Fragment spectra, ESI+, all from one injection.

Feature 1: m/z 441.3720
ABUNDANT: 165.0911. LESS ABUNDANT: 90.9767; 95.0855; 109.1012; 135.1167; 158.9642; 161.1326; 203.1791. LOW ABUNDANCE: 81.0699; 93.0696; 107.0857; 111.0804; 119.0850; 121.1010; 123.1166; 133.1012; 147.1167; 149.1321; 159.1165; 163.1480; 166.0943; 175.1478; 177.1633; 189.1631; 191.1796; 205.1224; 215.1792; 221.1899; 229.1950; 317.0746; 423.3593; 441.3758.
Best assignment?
[M+H]+ of C30H48O2; best candidate, uncertain: Soyaspongenol C, CC1(C)C=CC2(C)CCC3(C)C(=CCC4C5(C)CCC(O)C(C)(CO)C5CCC43C)C2C1. Retention time: 7.1 min.
Fragment ions: 441.3758 precursor; 229.1950 C17H25+; 221.1899 C15H25O+; 215.1792 C16H23+; 205.1224 C13H17O2+; 203.1791 C15H23+; 191.1796 C14H23+; 189.1631 C14H21+; 177.1633 C13H21+; 175.1478 C13H19+; 165.0911 C10H13O2+; 163.1480 C12H19+; 161.1326 C12H17+; 159.1165 C12H15+; 149.1321 C11H17+; 147.1167 C11H15+; 135.1167 C10H15+; 133.1012 C10H13+; 123.1166 C9H15+; 121.1010 C9H13+; 119.0850 C9H11+; 111.0804 C7H11O+; 109.1012 C8H13+; 107.0857 C8H11+; 95.0855 C7H11+; 93.0696 C7H9+; 81.0699 C6H9+
Chance of each structure for C30H48O2 [M+H]+: Soyaspongenol C, CC1(C)C=CC2(C)CCC3(C)C(=CCC4C5(C)CCC(O)C(C)(CO)C5CCC43C)C2C1 0.57; allobetulone, CC1(C)CCC23CCC4(C)C(CCC5C6(C)CCC(=O)C(C)(C)C6CCC54C)C2C1OC3 0.08; Karounidiol, CC1(CO)CCC2(C)CCC3(C)C4=CCC5C(C)(CCC(O)C5(C)C)C4=CCC3(C)C2C1 0.06; Mupinensisone, CC1(CO)CCC2(C)CCC3(C)C(=CCC4C5(C)CCC(=O)C(C)(C)C5CCC43C)C2C1 0.04; other 0.25

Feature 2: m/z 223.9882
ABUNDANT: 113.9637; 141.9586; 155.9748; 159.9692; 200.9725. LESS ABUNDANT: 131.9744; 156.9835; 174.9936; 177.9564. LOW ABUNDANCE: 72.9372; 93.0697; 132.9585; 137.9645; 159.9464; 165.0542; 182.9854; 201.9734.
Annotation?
Likely inorganic or metal-containing ion. Retention time: 7.1 min.

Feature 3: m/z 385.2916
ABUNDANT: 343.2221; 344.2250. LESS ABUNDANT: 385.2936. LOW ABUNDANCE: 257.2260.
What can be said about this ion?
Ion formula probably C20H42NaO5+. This ion alone may not settle the call. Some main peaks are unassigned, so the spectrum may be mixed. Retention time: 7.1 min.

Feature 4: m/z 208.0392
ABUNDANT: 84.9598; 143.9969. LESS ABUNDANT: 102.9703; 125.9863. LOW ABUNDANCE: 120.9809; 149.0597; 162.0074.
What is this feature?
Reads as calcium adduct ion (CaC7H10N3O2+). Retention time: 7.2 min.

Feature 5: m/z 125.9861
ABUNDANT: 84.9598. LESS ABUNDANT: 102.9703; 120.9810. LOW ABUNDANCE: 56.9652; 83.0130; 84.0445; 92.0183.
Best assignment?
Reads as calcium adduct ion (CaC3H4NO2+). Retention time: 7.0 min.

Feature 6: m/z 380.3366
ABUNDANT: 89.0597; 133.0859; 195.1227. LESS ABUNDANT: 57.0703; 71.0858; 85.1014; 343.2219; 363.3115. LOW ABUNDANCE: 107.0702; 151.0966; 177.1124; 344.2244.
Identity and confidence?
Likely 3,6,9,12-Tetraoxatetracosan-1-ol, CCCCCCCCCCCCOCCOCCOCCOCCO or a close isomer (C20H42O5, [M+NH4]+). Likely class: Organooxygen compounds. Retention time: 7.0 min.
Fragment ions: 363.3115 C20H43O5+ loss of NH3; 195.1227 C8H19O5+; 151.0966 C6H15O4+; 107.0702 C4H11O3+; 85.1014 C6H13+; 71.0858 C5H11+; 57.0703 C4H9+
Chance of each structure for C20H42O5 [M+NH4]+: 3,6,9,12-Tetraoxatetracosan-1-ol, CCCCCCCCCCCCOCCOCCOCCOCCO 0.79; 2-[2-[2-[2-(5-methylundecoxy)ethoxy]ethoxy]ethoxy]ethanol, CCCCCCC(C)CCCCOCCOCCOCCOCCO 0.05; other 0.16

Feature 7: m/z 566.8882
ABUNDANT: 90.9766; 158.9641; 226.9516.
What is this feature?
Likely inorganic or metal-containing ion. Retention time: 7.2 min.

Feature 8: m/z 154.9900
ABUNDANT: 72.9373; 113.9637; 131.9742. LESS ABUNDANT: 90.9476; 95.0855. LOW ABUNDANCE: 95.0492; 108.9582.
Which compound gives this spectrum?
Likely inorganic or metal-containing ion. Retention time: 7.2 min.

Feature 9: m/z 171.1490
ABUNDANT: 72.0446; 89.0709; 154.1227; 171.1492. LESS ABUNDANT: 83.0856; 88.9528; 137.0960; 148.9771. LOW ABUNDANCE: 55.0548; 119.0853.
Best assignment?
[M+H]+ of C9H18N2O; best candidate, uncertain: 3-Cyclohexyl-1,1-dimethylurea, CN(C)C(=O)NC1CCCCC1. Retention time: 7.2 min.
Fragment ions: 171.1492 precursor; 154.1227 C9H16NO+ loss of NH3; 89.0709 C3H9N2O+ loss of C6H10; 83.0856 C6H11+ loss of C3H8N2O; 72.0446 C3H6NO+ loss of C6H13N; 55.0548 C4H7+
Chance of each structure for C9H18N2O [M+H]+: 3-Cyclohexyl-1,1-dimethylurea, CN(C)C(=O)NC1CCCCC1 0.53; other 0.47

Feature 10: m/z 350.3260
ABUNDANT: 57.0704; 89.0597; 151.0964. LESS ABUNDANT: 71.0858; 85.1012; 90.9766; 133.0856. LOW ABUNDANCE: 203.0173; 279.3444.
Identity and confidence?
[M+NH4]+ of C19H40O4; a weak lead is 2-[2-(2-tridecoxyethoxy)ethoxy]ethanol, CCCCCCCCCCCCCOCCOCCOCCO or something close to it. Retention time: 7.2 min.
Fragment ions: 151.0964 C6H15O4+; 85.1012 C6H13+; 71.0858 C5H11+; 57.0704 C4H9+
Chance of each structure for C19H40O4 [M+NH4]+: 2-[2-(2-tridecoxyethoxy)ethoxy]ethanol, CCCCCCCCCCCCCOCCOCCOCCO 0.58; 2-[2-[2-(11-methyldodecoxy)ethoxy]ethoxy]ethanol, CC(C)CCCCCCCCCCOCCOCCOCCO 0.07; other 0.35

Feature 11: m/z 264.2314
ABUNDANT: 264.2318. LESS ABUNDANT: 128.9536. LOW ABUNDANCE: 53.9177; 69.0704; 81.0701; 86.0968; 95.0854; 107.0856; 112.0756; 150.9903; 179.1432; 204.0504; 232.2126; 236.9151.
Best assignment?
Ion formula probably C17H30NO+. Retention time: 7.1 min.
Fragment ions: 264.2318 precursor; 179.1432 C12H19O+ loss of C5H11N; 112.0756 C6H10NO+; 107.0856 C8H11+; 95.0854 C7H11+; 86.0968 C5H12N+; 81.0701 C6H9+; 69.0704 C5H9+
Chance of each structure for C17H29NO [M+H]+: CC(CC1CC2=C(CC1(C)C)C(C)(C)CCC2)=NO 0.10; 5,9,13-trimethyltetradeca-4,8,12-trienamide, CC(C)=CCCC(C)=CCCC(C)=CCCC(N)=O 0.06; other 0.84

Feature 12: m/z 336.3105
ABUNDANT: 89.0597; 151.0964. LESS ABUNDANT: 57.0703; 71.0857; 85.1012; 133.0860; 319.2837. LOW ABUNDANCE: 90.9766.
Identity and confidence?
Likely Triethylene Glycol Monododecyl Ether, CCCCCCCCCCCCOCCOCCOCCO or a close isomer (C18H38O4, [M+NH4]+). Likely class: Organooxygen compounds. Retention time: 7.0 min.
Fragment ions: 319.2837 C18H39O4+ loss of NH3; 151.0964 C6H15O4+; 85.1012 C6H13+; 71.0857 C5H11+; 57.0703 C4H9+
Chance of each structure for C18H38O4 [M+NH4]+: Triethylene Glycol Monododecyl Ether, CCCCCCCCCCCCOCCOCCOCCO 0.79; 2-[2-[2-(10-methylundecoxy)ethoxy]ethoxy]ethanol, CC(C)CCCCCCCCCOCCOCCOCCO 0.03; other 0.18

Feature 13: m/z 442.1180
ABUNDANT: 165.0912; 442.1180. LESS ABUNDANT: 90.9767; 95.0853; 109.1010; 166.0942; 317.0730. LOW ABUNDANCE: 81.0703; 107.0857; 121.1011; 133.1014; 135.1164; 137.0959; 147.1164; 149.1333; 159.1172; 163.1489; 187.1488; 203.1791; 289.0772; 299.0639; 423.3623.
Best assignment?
Likely Dolutegravir, CC1CCOC2Cn3cc(C(=O)NCc4ccc(F)cc4F)c(=O)c(O)c3C(=O)N12 or a close isomer (C20H19F2N3O5, [M+Na]+). Likely class: Pyridines and derivatives. A better scan would help confirm this. Retention time: 7.1 min.
Fragment ions: 442.1180 precursor; 187.1488 C14H19+; 147.1164 C11H15+; 137.0959 C9H13O+; 135.1164 C10H15+; 121.1011 C9H13+; 109.1010 C8H13+; 95.0853 C7H11+; 81.0703 C6H9+
Chance of each structure for C20H19F2N3O5 [M+Na]+: Dolutegravir, CC1CCOC2Cn3cc(C(=O)NCc4ccc(F)cc4F)c(=O)c(O)c3C(=O)N12 0.43; CC1CCOC2Cn3cc(C(=O)NCc4c(F)cccc4F)c(=O)c(O)c3C(=O)N12 0.04; CC(CCO)n1ccn2cc(C(=O)NCc3ccc(F)cc3F)c(=O)c(O)c2c1=O 0.03; other 0.50

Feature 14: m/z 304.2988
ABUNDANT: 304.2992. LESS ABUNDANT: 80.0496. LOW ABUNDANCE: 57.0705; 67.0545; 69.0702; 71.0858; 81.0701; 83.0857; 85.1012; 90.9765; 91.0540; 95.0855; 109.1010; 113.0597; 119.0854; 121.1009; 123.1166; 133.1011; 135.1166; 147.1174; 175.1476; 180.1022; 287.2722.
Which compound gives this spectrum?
Likely Cetylpyridinium, CCCCCCCCCCCCCCCC[n+]1ccccc1 or a close isomer (C21H38N, [M]+). Likely class: Pyridines and derivatives. A better scan would help confirm this. Retention time: 7.1 min.
Fragment ions: 304.2992 precursor; 287.2722 C21H35+ loss of NH3; 175.1476 C13H19+; 147.1174 C11H15+; 135.1166 C10H15+; 133.1011 C10H13+; 123.1166 C9H15+; 121.1009 C9H13+; 119.0854 C9H11+; 109.1010 C8H13+; 95.0855 C7H11+; 91.0540 C7H7+; 85.1012 C6H13+; 83.0857 C6H11+; 81.0701 C6H9+; 80.0496 C5H6N+; 71.0858 C5H11+; 69.0702 C5H9+; 67.0545 C5H7+; 57.0705 C4H9+
Chance of each structure for C21H38N [M]+: Cetylpyridinium, CCCCCCCCCCCCCCCC[n+]1ccccc1 0.81; other 0.19

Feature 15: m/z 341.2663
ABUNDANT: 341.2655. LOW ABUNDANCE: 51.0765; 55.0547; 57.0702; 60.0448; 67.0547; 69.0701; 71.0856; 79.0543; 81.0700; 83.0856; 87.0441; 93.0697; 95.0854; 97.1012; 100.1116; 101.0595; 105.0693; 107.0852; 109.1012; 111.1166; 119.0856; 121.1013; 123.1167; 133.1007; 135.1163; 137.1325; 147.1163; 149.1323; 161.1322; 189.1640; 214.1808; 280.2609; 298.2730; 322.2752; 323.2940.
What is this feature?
Small ions: 137.1325 C10H17+, 135.1163 C10H15+, 133.1007 C10H13+, 123.1167 C9H15+, 121.1013 C9H13+, 119.0856 C9H11+, 111.1166 C8H15+, 109.1012 C8H13+, 107.0852 C8H11+, 105.0693 C8H9+, 100.1116 C6H14N+, 97.1012 C7H13+, 95.0854 C7H11+, 93.0697 C7H9+, 87.0441 C4H7O2+, 83.0856 C6H11+, 81.0700 C6H9+, 79.0543 C6H7+, 71.0856 C5H11+, 69.0701 C5H9+, 67.0547 C5H7+, 60.0448 C2H6NO+, 57.0702 C4H9+, 55.0547 C4H7+. Retention time: 7.0 min.

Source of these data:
Sample origin: Homo sapiens
Instrument: Q Exactive
Sample: material: stool; method: C18 RP UHPLC positive, Q Exactive; treatment: stored dry (no buffer)
Data set: Neurogerm Core buffer-stored samples.
Accession: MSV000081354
